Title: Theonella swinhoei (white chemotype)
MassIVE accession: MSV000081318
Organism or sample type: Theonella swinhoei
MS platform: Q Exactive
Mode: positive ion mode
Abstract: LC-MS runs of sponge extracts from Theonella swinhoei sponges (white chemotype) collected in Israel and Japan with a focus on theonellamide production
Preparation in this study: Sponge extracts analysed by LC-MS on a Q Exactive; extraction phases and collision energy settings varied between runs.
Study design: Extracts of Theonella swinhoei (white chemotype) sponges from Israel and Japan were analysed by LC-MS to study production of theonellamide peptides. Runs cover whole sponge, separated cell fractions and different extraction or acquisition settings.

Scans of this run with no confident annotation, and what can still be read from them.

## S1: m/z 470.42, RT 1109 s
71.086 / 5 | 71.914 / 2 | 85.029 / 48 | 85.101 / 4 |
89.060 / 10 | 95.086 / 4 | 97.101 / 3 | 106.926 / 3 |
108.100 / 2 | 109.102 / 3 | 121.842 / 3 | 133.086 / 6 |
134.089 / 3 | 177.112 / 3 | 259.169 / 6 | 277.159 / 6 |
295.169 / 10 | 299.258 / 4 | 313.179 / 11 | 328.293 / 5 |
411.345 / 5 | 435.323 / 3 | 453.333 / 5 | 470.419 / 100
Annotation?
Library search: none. No confident formula. By mass alone: 109.102 C8H13+, 97.101 C7H13+, 95.086 C7H11+, 89.060 C4H9O2+, 85.101 C6H13+, 85.029 C4H5O2+, 71.086 C5H11+. Possible markers: 89.060 (polyethylene glycol unit).

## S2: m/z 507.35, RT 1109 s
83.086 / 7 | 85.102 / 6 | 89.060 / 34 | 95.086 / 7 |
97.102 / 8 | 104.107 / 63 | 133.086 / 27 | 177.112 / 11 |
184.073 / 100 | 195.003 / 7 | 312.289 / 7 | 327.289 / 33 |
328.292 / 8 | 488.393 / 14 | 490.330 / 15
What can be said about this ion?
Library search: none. No confident formula. By mass alone: 104.107 C5H14NO+, 97.102 C7H13+, 95.086 C7H11+, 89.060 C4H9O2+, 85.102 C6H13+, 83.086 C6H11+. Possible markers: 104.107 (choline), 89.060 (polyethylene glycol unit).

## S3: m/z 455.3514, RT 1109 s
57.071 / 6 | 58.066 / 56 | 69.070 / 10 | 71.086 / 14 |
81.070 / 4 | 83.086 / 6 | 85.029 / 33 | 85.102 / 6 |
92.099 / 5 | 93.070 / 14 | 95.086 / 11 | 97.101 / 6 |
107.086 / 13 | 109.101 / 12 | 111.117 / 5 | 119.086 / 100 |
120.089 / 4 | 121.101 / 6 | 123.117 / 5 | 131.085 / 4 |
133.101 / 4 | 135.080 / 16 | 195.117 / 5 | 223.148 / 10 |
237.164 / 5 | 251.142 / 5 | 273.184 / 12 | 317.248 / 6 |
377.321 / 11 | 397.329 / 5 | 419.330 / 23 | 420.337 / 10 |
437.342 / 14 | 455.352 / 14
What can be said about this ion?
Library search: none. No confident formula. By mass alone: 123.117 C9H15+, 121.101 C9H13+, 119.086 C9H11+, 109.101 C8H13+, 107.086 C8H11+, 97.101 C7H13+, 95.086 C7H11+, 93.070 C7H9+, 85.102 C6H13+, 85.029 C4H5O2+, 83.086 C6H11+, 71.086 C5H11+, 69.070 C5H9+, 58.066 C3H8N+, 57.071 C4H9+.

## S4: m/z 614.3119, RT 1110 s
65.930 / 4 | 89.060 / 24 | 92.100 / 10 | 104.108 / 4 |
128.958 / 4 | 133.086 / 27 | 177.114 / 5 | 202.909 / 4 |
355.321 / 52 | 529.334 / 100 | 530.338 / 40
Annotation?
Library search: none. No confident formula. By mass alone: 133.086 C6H13O3+, 89.060 C4H9O2+. Possible markers: 133.086 (polyethylene glycol unit), 89.060 (polyethylene glycol unit).

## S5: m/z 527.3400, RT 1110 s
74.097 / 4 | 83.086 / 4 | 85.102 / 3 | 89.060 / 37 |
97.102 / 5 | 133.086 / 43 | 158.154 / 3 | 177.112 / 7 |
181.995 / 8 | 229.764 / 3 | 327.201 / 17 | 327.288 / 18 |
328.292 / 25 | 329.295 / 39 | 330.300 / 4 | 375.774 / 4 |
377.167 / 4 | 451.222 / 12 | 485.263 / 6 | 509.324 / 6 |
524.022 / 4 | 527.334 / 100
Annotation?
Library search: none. No confident formula. By mass alone: 97.102 C7H13+, 89.060 C4H9O2+, 85.102 C6H13+, 83.086 C6H11+, 74.097 C4H12N+. Possible markers: 89.060 (polyethylene glycol unit).

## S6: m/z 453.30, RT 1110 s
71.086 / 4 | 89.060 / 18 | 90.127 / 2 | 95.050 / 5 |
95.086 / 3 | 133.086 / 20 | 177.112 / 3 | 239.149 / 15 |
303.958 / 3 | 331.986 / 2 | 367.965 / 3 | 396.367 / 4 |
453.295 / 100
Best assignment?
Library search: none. No confident formula. By mass alone: 133.086 C6H13O3+, 95.086 C7H11+, 95.050 C6H7O+, 89.060 C4H9O2+, 71.086 C5H11+. Possible markers: 133.086 (polyethylene glycol unit), 89.060 (polyethylene glycol unit).

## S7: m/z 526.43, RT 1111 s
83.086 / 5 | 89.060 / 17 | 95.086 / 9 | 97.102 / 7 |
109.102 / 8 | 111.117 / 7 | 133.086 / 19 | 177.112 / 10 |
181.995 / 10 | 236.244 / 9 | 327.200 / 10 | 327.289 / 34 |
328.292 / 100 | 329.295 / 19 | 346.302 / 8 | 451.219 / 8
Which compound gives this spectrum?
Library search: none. No confident formula. By mass alone: 111.117 C8H15+, 109.102 C8H13+, 97.102 C7H13+, 95.086 C7H11+, 89.060 C4H9O2+. Possible markers: 89.060 (polyethylene glycol unit).

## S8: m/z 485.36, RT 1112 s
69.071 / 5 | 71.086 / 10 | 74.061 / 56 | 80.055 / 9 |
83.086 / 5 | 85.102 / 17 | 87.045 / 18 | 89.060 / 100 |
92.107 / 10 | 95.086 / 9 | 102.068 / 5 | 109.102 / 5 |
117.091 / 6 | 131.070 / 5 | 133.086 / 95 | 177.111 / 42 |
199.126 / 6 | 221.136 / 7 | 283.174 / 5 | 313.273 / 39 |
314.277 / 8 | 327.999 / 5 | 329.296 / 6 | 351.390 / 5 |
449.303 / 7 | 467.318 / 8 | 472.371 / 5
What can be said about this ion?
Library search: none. No confident formula. By mass alone: 117.091 C6H13O2+, 109.102 C8H13+, 95.086 C7H11+, 89.060 C4H9O2+, 87.045 C4H7O2+, 85.102 C6H13+, 83.086 C6H11+, 74.061 C3H8NO+, 71.086 C5H11+. Possible markers: 89.060 (polyethylene glycol unit).

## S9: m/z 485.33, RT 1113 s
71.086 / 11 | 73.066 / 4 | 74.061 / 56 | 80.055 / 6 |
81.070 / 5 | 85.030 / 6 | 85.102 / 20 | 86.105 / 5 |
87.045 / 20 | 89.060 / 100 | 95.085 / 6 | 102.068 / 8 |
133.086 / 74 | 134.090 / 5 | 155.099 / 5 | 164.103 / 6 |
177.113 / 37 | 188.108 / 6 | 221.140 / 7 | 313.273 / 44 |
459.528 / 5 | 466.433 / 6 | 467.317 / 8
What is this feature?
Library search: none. No confident formula. By mass alone: 95.085 C7H11+, 89.060 C4H9O2+, 87.045 C4H7O2+, 85.102 C6H13+, 81.070 C6H9+, 74.061 C3H8NO+, 71.086 C5H11+. Possible markers: 89.060 (polyethylene glycol unit).

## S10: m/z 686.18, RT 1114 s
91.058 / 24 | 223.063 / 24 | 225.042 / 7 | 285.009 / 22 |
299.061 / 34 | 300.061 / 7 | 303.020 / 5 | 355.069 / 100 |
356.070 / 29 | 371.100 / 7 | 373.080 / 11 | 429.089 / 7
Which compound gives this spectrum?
Reads as siloxane background ion. Confidence 0.95.

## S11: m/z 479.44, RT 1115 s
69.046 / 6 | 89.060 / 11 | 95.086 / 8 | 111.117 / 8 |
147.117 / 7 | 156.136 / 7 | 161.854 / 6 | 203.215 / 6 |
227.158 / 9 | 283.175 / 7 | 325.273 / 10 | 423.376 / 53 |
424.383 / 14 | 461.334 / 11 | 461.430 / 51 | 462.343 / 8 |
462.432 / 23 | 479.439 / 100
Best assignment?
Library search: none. No confident formula. By mass alone: 147.117 C11H15+, 111.117 C8H15+, 95.086 C7H11+, 89.060 C4H9O2+. Possible markers: 89.060 (polyethylene glycol unit).

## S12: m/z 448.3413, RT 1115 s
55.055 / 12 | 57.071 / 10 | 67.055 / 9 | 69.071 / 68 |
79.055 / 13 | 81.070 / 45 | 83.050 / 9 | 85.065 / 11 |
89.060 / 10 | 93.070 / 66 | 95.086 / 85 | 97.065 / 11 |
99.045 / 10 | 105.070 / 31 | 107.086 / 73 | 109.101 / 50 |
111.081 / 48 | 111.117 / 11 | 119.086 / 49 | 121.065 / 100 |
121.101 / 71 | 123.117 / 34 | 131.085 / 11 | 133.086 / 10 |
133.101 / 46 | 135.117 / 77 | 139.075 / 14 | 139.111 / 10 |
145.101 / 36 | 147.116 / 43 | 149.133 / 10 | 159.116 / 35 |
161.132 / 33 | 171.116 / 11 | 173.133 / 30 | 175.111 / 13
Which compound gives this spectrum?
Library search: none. No confident formula. By mass alone: 173.133 C13H17+, 149.133 C11H17+, 135.117 C10H15+, 133.086 C6H13O3+, 131.085 C10H11+, 123.117 C9H15+, 121.101 C9H13+, 121.065 C8H9O+, 119.086 C9H11+, 111.117 C8H15+, 111.081 C7H11O+, 109.101 C8H13+, 107.086 C8H11+, 105.070 C8H9+, 99.045 C5H7O2+, 97.065 C6H9O+, 95.086 C7H11+, 93.070 C7H9+, 89.060 C4H9O2+, 85.065 C5H9O+, 83.050 C5H7O+, 81.070 C6H9+, 79.055 C6H7+, 69.071 C5H9+, 67.055 C5H7+, 57.071 C4H9+.

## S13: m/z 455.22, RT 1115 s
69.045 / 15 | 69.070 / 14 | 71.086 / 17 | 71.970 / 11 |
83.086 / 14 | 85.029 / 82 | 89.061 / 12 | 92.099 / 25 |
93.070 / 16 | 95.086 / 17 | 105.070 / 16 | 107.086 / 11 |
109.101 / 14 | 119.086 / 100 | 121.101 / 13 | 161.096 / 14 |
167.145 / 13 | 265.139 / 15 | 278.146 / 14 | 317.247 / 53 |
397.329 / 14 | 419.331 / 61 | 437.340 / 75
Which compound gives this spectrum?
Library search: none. No confident formula. By mass alone: 121.101 C9H13+, 119.086 C9H11+, 109.101 C8H13+, 107.086 C8H11+, 105.070 C8H9+, 95.086 C7H11+, 93.070 C7H9+, 89.061 C4H9O2+, 85.029 C4H5O2+, 83.086 C6H11+, 71.086 C5H11+, 69.070 C5H9+, 69.045 C3H5N2+.

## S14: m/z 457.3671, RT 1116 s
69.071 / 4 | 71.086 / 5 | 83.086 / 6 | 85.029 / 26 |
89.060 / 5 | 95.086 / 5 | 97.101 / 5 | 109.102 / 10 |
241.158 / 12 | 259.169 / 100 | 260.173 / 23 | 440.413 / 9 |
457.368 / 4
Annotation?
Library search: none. No confident formula. By mass alone: 109.102 C8H13+, 85.029 C4H5O2+, 83.086 C6H11+, 71.086 C5H11+.

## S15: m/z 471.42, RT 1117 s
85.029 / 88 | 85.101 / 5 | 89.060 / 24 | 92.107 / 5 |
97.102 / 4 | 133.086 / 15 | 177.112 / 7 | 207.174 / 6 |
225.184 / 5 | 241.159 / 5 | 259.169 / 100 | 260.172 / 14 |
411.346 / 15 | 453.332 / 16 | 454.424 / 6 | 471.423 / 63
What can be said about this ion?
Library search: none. No confident formula. By mass alone: 89.060 C4H9O2+, 85.029 C4H5O2+. Possible markers: 89.060 (polyethylene glycol unit).

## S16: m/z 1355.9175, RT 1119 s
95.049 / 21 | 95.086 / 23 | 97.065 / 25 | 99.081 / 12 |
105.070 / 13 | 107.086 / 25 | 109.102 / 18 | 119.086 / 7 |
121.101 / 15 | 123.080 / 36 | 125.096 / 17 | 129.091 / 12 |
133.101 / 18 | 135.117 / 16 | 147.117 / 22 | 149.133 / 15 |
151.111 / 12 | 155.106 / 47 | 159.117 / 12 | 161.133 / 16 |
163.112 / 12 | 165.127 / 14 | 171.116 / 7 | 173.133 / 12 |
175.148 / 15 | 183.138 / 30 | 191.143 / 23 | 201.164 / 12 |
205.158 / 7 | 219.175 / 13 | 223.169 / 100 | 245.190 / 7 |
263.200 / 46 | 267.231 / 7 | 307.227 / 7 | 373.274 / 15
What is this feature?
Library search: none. No confident formula. By mass alone: 173.133 C13H17+, 161.133 C12H17+, 159.117 C12H15+, 149.133 C11H17+, 133.101 C10H13+, 121.101 C9H13+, 119.086 C9H11+, 109.102 C8H13+, 107.086 C8H11+, 105.070 C8H9+, 99.081 C6H11O+, 97.065 C6H9O+, 95.086 C7H11+, 95.049 C6H7O+.
